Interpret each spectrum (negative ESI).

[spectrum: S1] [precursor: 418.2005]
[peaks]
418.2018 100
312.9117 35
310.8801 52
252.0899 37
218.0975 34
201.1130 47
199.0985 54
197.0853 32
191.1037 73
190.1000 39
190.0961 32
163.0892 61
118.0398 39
Ion formula probably C22H24N7O2-. A better scan would help confirm this. tR 5.3 min.

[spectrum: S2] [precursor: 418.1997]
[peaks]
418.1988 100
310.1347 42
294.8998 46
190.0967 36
Ion formula probably C22H24N7O2-. A better scan would help confirm this. tR 5.2 min.
Peak assignments: m/z 190.0967 C8H10N6-•; m/z 418.1988 C22H24N7O2- (precursor)

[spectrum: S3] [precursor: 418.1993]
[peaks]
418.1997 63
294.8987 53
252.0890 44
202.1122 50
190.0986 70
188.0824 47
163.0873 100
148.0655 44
Ion formula probably C22H24N7O2-. A better scan would help confirm this. tR 5.3 min.
Peak assignments: m/z 163.0873 C9H11N2O-; m/z 188.0824 C10H10N3O-; m/z 190.0986 C10H12N3O-; m/z 202.1122 C12H14N2O-•; m/z 252.0890 C13H10N5O- (C9H14N2O lost); m/z 418.1997 C22H24N7O2- (precursor)

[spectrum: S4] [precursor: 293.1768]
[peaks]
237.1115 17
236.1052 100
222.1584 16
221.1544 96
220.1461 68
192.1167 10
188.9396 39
Tentatively CC(C)(C)C1=CC(O)(CCC(=O)O)C=C(C(C)(C)C)C1=O or a related isomer (C17H26O4, [M-H]-). tR 5.3 min.
Chance of each structure for C17H26O4 [M-H]-: CC(C)(C)C1=CC(O)(CCC(=O)O)C=C(C(C)(C)C)C1=O: 0.43; 2-(3,5-ditert-butyl-4-hydroxyphenoxy)propanoic acid, CC(Oc1cc(C(C)(C)C)c(O)c(C(C)(C)C)c1)C(=O)O: 0.10; none of these: 0.47
Peak assignments: m/z 192.1167 C12H16O2-•; m/z 220.1461 C14H20O2-•; m/z 221.1544 C14H21O2- (C3H4O2 lost); m/z 236.1052 C13H16O4-•

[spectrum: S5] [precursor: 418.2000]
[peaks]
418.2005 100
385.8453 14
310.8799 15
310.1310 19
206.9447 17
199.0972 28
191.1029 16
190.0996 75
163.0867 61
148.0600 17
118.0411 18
Likely formula C22H25N7O2 ([M-H]-, ion C22H24N7O2-). A better scan would help confirm this. tR 5.3 min.
Chance of each structure for C22H25N7O2 [M-H]-: Cn1cc(-c2[nH]c3cc(NC(=O)C(N)C4CCCCC4)cc4c3c2C=NNC4=O)cn1: 0.28; none of these: 0.72
Peak assignments: m/z 118.0411 C6H4N3-; m/z 163.0867 C7H9N5-•; m/z 310.1310 C16H16N5O2- (C6H8N2 lost); m/z 418.2005 C22H24N7O2- (precursor)

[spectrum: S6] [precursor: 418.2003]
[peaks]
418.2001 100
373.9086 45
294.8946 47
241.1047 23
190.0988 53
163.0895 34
Ion formula probably C22H24N7O2-. A better scan would help confirm this. tR 5.2 min.

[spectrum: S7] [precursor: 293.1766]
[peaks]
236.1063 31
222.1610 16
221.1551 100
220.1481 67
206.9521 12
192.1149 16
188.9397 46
Likely formula C17H26O4 ([M-H]-, ion C17H25O4-). Likely class: Prenol lipids. A better scan would help confirm this. tR 5.3 min.
Chance of each structure for C17H26O4 [M-H]-: 6-Gingerol, CCCCCC(O)CC(=O)CCc1ccc(O)c(OC)c1: 0.27; Embelin, CCCCCCCC=CCCc1c(O)c(O)cc(O)c1O: 0.05; none of these: 0.68
Peak assignments: m/z 192.1149 C12H16O2-•; m/z 221.1551 C14H21O2- (C3H4O2 lost); m/z 236.1063 C13H16O4-•

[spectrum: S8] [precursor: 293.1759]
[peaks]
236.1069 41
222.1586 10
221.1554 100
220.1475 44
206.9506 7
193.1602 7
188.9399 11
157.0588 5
Tentatively CC(C)(C)C1=CC(O)(CCC(=O)O)C=C(C(C)(C)C)C1=O or a related isomer (C17H26O4, [M-H]-). tR 5.3 min.
Chance of each structure for C17H26O4 [M-H]-: CC(C)(C)C1=CC(O)(CCC(=O)O)C=C(C(C)(C)C)C1=O: 0.43; 2-(3,5-ditert-butyl-4-hydroxyphenoxy)propanoic acid, CC(Oc1cc(C(C)(C)C)c(O)c(C(C)(C)C)c1)C(=O)O: 0.10; none of these: 0.47
Peak assignments: m/z 193.1602 C13H21O- (C4H4O3 lost); m/z 220.1475 C14H20O2-•; m/z 221.1554 C14H21O2- (C3H4O2 lost)

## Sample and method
MS platform: Bruker timsTOF
Run details: run type: blank
Dataset: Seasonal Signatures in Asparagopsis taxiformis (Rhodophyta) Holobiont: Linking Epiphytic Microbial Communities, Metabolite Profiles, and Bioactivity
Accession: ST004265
